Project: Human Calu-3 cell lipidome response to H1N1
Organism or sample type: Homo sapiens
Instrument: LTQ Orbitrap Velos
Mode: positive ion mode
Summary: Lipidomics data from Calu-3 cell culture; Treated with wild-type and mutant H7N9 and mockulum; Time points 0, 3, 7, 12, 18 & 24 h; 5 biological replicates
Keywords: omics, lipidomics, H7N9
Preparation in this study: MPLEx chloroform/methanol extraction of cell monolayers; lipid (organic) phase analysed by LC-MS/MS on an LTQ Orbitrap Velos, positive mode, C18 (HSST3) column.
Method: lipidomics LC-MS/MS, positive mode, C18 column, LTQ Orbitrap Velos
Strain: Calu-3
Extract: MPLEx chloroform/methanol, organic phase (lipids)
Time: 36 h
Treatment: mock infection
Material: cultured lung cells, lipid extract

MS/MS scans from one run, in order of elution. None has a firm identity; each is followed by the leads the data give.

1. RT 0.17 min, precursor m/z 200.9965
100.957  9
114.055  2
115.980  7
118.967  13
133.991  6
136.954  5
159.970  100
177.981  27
Reads as inorganic or metal-containing ion. Confidence 0.80.

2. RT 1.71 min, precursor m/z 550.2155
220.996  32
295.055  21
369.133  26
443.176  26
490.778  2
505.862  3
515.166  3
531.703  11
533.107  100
Reads as siloxane background ion. A better scan would help confirm this. Confidence 0.93.

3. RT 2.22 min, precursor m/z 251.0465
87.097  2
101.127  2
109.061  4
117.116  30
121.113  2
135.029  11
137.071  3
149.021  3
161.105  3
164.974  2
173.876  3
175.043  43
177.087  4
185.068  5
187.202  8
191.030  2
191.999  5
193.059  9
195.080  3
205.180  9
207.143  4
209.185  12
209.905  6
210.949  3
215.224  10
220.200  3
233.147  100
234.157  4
Reads as inorganic or metal-containing ion. A better scan would help confirm this. Confidence 0.60.

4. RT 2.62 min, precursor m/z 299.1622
98.984  14 "H4O4P+"
101.096  17 "C6H13O+"
125.000  7 "C2H6O4P+"
143.010  23 "C2H8O5P+"
199.073  100 "C6H16O5P+"
243.099  4
299.161  20 "C12H28O6P+ precursor"
Tentatively Bis(2-butoxyethyl) hydrogen phosphate, CCCCOCCOP(=O)(O)OCCOCCCC or a related isomer (C12H27O6P, [M+H]+). Likely class: Organic phosphoric acids and derivatives. Confidence 0.70.
Candidates for C12H27O6P [M+H]+, with the chance of each: Bis(2-butoxyethyl) hydrogen phosphate, CCCCOCCOP(=O)(O)OCCOCCCC: 0.26; bis(1-butoxyethyl) hydrogen phosphate, CCCCOC(C)OP(=O)(O)OC(C)OCCCC: 0.03; something else: 0.71

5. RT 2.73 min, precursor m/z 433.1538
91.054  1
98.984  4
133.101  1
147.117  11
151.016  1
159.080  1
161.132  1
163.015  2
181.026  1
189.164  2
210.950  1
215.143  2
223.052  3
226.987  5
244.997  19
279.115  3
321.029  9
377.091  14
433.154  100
Precursor loses C4H8 to 377.091. Small ions: 161.132 C12H17+, 147.117 C11H15+. Formula candidates: C19H31O7P2+ 0.37; C24H27NaO4P+ 0.12.

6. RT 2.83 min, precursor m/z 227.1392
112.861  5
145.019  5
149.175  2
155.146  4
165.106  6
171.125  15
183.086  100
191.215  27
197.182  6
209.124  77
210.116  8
Ion formula probably C11H19N2O3+. Much of the strong signal is not assigned to this ion.

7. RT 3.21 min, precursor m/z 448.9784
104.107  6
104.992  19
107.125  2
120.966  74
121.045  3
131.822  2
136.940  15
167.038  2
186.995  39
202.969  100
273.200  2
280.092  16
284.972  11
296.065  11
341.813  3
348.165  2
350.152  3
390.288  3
Reads as inorganic or metal-containing ion. Confidence 0.80.

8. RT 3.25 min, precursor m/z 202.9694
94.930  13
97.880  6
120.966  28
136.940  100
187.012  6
Reads as inorganic or metal-containing ion. Confidence 0.65.

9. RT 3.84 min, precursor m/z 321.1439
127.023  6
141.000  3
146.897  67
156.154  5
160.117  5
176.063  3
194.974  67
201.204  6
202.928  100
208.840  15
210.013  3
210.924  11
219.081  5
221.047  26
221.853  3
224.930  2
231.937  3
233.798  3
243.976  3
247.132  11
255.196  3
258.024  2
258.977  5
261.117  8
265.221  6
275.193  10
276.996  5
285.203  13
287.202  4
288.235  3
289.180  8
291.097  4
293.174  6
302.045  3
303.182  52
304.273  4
The ion is C12H27NaO6P+. A better scan would help confirm this. Much of the strong signal is not assigned to this ion.

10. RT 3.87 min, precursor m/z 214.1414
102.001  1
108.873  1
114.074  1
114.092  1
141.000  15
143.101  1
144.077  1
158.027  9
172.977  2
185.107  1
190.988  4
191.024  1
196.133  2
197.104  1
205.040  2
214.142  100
Small ions: 144.077 C5H10N3O2+.

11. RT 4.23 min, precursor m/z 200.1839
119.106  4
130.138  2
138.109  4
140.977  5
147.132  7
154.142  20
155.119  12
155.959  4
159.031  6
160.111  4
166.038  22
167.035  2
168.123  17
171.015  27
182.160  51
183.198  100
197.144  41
Precursor loses C2H6O to 154.142.

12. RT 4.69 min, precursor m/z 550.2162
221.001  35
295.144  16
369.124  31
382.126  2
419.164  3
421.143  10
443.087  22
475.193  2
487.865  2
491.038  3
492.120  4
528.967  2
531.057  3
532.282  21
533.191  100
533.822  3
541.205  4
Reads as siloxane background ion. A better scan would help confirm this. Confidence 0.93.

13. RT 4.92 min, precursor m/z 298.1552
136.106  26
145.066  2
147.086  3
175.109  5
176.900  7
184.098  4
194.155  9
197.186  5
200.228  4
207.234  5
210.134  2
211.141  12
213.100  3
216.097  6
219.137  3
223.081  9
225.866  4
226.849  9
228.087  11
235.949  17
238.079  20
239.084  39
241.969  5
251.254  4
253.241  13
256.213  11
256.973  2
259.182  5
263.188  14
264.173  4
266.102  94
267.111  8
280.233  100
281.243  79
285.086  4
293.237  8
Ion formula probably C17H20N3O2+. Much of the strong signal is not assigned to this ion.

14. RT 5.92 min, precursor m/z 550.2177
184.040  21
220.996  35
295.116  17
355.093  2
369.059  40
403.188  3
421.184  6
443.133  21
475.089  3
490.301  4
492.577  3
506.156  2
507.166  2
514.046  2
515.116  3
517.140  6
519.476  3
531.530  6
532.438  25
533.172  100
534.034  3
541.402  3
Reads as siloxane background ion. A better scan would help confirm this. Confidence 0.93.

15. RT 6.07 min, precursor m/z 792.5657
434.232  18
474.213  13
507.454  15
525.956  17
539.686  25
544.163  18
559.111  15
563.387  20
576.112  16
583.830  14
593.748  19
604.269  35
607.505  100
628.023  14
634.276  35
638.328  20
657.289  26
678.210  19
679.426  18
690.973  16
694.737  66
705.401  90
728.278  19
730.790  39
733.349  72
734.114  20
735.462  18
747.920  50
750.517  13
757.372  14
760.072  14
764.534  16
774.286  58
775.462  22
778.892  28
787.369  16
Precursor loses C2H4 to 764.534, C3H6 to 750.517.

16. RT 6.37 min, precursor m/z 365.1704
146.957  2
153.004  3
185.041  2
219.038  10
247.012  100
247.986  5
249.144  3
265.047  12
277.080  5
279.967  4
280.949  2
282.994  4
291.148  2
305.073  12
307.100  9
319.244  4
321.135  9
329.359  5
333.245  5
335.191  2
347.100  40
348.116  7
The ion is C14H31NaO7P+. A better scan would help confirm this. Much of the strong signal is not assigned to this ion.
